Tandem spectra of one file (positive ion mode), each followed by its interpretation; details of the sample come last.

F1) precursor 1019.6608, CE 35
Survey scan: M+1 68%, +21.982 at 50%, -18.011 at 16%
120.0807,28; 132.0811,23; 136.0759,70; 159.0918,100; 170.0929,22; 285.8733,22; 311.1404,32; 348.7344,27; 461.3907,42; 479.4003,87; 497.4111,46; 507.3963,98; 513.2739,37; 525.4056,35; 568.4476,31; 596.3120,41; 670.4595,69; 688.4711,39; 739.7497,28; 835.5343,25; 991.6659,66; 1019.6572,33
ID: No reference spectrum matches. No formula scored well. Neutral losses: CO to 991.6659. By mass alone: 170.0929 C7H12N3O2+, 159.0918 C10H11N2+, 136.0759 C8H10NO+, 132.0811 C9H10N+, 120.0807 C8H10N+. Commonly read as 159.0918 (tryptophan immonium), 136.0759 (tyrosine immonium), 120.0807 (phenylalanine immonium), though other structures fit. tR 5.0 min.

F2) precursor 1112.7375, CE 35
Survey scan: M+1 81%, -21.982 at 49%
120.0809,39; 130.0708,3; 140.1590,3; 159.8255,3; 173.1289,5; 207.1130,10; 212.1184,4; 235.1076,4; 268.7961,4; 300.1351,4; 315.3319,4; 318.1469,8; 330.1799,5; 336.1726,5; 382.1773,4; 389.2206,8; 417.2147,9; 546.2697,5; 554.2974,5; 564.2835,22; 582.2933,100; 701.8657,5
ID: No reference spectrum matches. No formula scored well. By mass alone: 173.1289 C8H17N2O2+, 120.0809 C8H10N+. Commonly read as 120.0809 (phenylalanine immonium), though other structures fit. tR 4.9 min.

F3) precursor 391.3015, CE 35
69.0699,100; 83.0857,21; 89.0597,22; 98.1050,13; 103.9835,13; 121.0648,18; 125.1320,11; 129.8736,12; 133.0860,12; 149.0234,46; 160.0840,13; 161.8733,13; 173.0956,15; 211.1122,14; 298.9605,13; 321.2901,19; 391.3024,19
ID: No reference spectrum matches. No formula scored well. By mass alone: 125.1320 C9H17+, 121.0648 C8H9O+, 89.0597 C4H9O2+, 83.0857 C6H11+, 69.0699 C5H9+. Commonly read as 89.0597 (polyethylene glycol unit), though other structures fit. tR 5.1 min.

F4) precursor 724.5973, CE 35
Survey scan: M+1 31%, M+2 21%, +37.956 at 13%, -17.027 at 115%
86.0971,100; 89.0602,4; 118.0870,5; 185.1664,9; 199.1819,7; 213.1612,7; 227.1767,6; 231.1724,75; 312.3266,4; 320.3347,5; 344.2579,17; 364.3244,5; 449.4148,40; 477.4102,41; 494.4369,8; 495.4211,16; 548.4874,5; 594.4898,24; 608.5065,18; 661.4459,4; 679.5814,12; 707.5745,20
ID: Ion C40H78N5O6+, likely [M+NH4]+ of C40H74N4O6; structure open. tR 5.1 min.
Possible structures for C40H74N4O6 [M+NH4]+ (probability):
CC(C)CCCCCCCCCCCC1CC(=O)NC(CC(C)C)C(=O)NC(CC(C)C)C(=O)NC(CC(C)C)C(=O)NC(C(C)C)C(=O)O1 (in silico): 7%
CCCCCCCCCCCCCCC1CC(=O)NC(CC(C)C)C(=O)NC(CC(C)C)C(=O)NC(CC(C)C)C(=O)NC(C(C)C)C(=O)O1 (in silico): 3%
not listed: 90%
Annotated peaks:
m/z 344.2579 C22H34NO2+
m/z 312.3266 C20H42NO+
m/z 231.1724 C14H21N3+•
m/z 118.0870 C5H12NO2+
m/z 86.0971 C5H12N+

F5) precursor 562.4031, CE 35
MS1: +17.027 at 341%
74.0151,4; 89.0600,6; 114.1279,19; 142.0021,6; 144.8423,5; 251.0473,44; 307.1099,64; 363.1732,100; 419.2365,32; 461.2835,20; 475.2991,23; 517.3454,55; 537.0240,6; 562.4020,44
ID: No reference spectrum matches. No formula scored well. Neutral losses: C2H7N to 517.3454. By mass alone: 114.1279 C7H16N+, 89.0600 C4H9O2+. tR 4.9 min.

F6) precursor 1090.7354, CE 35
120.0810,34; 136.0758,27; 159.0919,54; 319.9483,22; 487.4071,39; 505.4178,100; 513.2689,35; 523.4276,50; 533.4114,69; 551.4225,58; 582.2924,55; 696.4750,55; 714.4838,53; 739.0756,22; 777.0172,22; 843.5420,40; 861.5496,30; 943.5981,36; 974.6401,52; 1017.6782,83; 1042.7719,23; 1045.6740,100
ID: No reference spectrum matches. No formula scored well. Neutral losses: C2H7N to 1045.6740. By mass alone: 159.0919 C10H11N2+, 136.0758 C8H10NO+, 120.0810 C8H10N+. Commonly read as 159.0919 (tryptophan immonium), 136.0758 (tyrosine immonium), 120.0810 (phenylalanine immonium), though other structures fit. tR 5.0 min.

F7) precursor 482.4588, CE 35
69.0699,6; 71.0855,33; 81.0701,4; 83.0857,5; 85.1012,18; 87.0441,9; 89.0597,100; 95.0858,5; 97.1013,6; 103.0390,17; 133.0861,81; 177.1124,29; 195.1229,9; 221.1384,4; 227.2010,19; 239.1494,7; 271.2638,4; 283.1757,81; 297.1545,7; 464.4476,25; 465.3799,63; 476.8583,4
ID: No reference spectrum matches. No formula scored well. By mass alone: 103.0390 C4H7O3+, 97.1013 C7H13+, 89.0597 C4H9O2+, 87.0441 C4H7O2+, 85.1012 C6H13+, 71.0855 C5H11+, 69.0699 C5H9+. Commonly read as 89.0597 (polyethylene glycol unit), though other structures fit. The spectrum may be mixed. tR 4.9 min.

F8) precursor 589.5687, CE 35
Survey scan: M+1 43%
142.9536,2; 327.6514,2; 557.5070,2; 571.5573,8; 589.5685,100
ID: Tentative composition C38H73N2O2+. tR 5.0 min.
Annotated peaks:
m/z 589.5685 precursor
m/z 571.5573 C38H71N2O+

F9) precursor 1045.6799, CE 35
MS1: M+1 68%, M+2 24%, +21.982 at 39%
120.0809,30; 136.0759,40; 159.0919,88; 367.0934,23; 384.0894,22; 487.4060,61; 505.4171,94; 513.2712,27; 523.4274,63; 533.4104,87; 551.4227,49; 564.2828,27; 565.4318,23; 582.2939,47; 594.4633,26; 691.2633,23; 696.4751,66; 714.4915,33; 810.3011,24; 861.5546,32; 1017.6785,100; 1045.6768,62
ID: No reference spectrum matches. No formula scored well. By mass alone: 159.0919 C10H11N2+, 136.0759 C8H10NO+, 120.0809 C8H10N+. Commonly read as 159.0919 (tryptophan immonium), 136.0759 (tyrosine immonium), 120.0809 (phenylalanine immonium), though other structures fit. tR 5.0 min.

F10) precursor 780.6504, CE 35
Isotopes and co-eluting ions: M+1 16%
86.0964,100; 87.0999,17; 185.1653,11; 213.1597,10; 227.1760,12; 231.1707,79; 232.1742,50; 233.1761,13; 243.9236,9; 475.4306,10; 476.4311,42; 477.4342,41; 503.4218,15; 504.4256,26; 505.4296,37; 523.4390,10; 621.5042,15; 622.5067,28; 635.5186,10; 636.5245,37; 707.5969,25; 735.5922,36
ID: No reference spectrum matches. No formula scored well. Neutral losses: C2H7N to 735.5922. By mass alone: 86.0964 C5H12N+. tR 5.2 min.

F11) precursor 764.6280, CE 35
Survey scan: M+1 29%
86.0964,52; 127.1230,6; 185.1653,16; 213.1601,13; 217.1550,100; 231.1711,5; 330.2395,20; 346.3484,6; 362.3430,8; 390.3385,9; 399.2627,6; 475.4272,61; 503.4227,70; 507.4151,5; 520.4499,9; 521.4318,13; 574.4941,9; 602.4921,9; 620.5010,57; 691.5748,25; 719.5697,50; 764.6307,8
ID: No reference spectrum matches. No formula scored well. Neutral losses: C2H7N to 719.5697. By mass alone: 127.1230 C7H15N2+, 86.0964 C5H12N+. Commonly read as 86.0964 (leucine or isoleucine immonium), though other structures fit. tR 4.9 min.

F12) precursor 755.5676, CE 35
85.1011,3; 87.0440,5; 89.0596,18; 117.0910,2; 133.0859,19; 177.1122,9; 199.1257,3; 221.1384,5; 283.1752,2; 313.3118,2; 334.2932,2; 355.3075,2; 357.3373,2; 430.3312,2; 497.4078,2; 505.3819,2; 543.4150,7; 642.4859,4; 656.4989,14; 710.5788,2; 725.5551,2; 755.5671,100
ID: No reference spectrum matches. No formula scored well. By mass alone: 117.0910 C6H13O2+, 89.0596 C4H9O2+, 87.0440 C4H7O2+, 85.1011 C6H13+. Commonly read as 89.0596 (polyethylene glycol unit), though other structures fit. The spectrum may be mixed. tR 5.1 min.

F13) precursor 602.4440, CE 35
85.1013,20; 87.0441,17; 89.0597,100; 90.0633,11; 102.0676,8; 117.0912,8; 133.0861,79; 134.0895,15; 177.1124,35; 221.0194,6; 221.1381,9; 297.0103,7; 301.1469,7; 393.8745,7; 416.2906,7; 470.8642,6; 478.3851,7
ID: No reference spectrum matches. No formula scored well. By mass alone: 117.0912 C6H13O2+, 89.0597 C4H9O2+, 87.0441 C4H7O2+, 85.1013 C6H13+. Commonly read as 89.0597 (polyethylene glycol unit), though other structures fit. The spectrum may be mixed. tR 5.0 min.

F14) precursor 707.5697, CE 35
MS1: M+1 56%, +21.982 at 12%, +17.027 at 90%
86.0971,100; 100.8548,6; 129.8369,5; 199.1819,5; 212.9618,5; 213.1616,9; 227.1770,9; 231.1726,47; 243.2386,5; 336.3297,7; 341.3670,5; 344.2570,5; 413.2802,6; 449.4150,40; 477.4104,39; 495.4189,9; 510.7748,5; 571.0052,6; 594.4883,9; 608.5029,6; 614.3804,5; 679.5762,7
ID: Tentative composition C40H75N4O6+. This ion alone may not settle the call. tR 5.1 min.
Annotated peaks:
m/z 679.5762 C39H75N4O5+
m/z 594.4883 C39H64NO3+
m/z 231.1726 C14H21N3+•
m/z 86.0971 C5H12N+

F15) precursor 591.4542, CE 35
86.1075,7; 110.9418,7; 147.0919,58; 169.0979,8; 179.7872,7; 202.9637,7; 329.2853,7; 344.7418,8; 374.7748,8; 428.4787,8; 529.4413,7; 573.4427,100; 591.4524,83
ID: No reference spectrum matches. Candidate ion formulas, none certain: C38H59N2O3+ (58% of fragment height). If C38H59N2O3+: assigned ions: 573.4427 C38H57N2O2+, 329.2853 C23H37O+, 169.0979 C8H13N2O2+, 147.0919 C9H11N2+. Neutral losses: H2O to 573.4427. tR 4.9 min.

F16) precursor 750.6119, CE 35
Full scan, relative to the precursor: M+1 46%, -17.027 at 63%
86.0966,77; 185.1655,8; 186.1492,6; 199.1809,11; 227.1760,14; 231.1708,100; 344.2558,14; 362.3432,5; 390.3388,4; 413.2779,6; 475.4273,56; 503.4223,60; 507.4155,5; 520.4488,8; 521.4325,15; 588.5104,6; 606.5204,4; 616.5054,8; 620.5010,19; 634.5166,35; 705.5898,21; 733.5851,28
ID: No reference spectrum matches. No formula scored well. Neutral losses: NH3 to 733.5851, CH3NO to 705.5898. By mass alone: 86.0966 C5H12N+. Commonly read as 86.0966 (leucine or isoleucine immonium), though other structures fit. tR 5.1 min.

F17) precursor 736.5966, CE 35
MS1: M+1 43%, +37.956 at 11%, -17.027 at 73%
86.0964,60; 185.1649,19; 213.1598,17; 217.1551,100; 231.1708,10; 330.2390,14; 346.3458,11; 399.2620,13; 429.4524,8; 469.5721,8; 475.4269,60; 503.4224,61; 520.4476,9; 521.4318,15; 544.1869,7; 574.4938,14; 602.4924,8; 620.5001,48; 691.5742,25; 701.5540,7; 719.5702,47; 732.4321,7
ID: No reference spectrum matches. No formula scored well. Neutral losses: NH3 to 719.5702, CH3NO to 691.5742. By mass alone: 86.0964 C5H12N+. Commonly read as 86.0964 (leucine or isoleucine immonium), though other structures fit. tR 4.9 min.

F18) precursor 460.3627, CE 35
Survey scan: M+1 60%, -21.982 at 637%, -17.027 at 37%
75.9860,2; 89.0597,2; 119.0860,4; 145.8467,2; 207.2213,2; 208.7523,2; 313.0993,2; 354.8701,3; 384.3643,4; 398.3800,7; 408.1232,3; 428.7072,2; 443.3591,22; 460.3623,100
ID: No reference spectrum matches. No formula scored well. By mass alone: 119.0860 C9H11+, 89.0597 C4H9O2+. tR 5.0 min.

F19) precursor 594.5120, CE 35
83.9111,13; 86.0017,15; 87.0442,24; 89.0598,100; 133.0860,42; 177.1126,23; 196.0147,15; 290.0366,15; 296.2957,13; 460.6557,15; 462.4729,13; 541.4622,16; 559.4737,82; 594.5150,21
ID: Ion C36H68NO5+, likely [M+NH4]+ of C36H64O5; structure open. The spectrum may be mixed. tR 5.1 min.
Annotated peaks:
m/z 594.5150 precursor
m/z 559.4737 C36H63O4+
m/z 541.4622 C36H61O3+
m/z 296.2957 C19H38NO+
m/z 87.0442 C4H7O2+

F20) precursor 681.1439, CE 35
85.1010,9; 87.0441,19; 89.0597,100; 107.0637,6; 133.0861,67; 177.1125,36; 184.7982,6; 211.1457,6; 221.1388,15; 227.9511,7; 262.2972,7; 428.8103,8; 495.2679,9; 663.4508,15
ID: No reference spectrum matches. Candidate ion formulas, none certain: C31H30NaO16+ (70% of fragment height); C28H34KO17+ (70% of fragment height). Top candidate: [M+Na]+ of C31H30O16. If C31H30NaO16+: fragments: 177.1125 C8H17O4+, 89.0597 C4H9O2+, 87.0441 C4H7O2+, 85.1010 C6H13+. tR 5.1 min.

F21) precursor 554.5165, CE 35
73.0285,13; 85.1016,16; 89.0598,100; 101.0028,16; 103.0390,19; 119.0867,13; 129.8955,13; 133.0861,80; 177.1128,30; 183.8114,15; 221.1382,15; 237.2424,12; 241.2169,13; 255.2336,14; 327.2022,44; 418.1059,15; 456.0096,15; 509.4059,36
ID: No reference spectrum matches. No formula scored well. By mass alone: 103.0390 C4H7O3+, 89.0598 C4H9O2+, 85.1016 C6H13+, 73.0285 C3H5O2+. Commonly read as 89.0598 (polyethylene glycol unit), though other structures fit. The spectrum may be mixed. tR 5.0 min.

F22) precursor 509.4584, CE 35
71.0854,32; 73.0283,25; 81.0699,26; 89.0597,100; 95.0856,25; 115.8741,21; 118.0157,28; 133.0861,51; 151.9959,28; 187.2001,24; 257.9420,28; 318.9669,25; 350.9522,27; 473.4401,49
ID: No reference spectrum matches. No formula scored well. By mass alone: 95.0856 C7H11+, 89.0597 C4H9O2+, 81.0699 C6H9+, 73.0283 C3H5O2+, 71.0854 C5H11+. Commonly read as 89.0597 (polyethylene glycol unit), though other structures fit. The spectrum may be mixed. tR 5.0 min.

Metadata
Species: Homo sapiens
Mass spectrometer: Obitrap ID-X Tribrid
Method: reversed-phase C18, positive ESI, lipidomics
Time: 219 days post-mortem
Material: tibial bone
Clinical group: deceased body donor
Decomposition stage: Skeletonised
Dataset: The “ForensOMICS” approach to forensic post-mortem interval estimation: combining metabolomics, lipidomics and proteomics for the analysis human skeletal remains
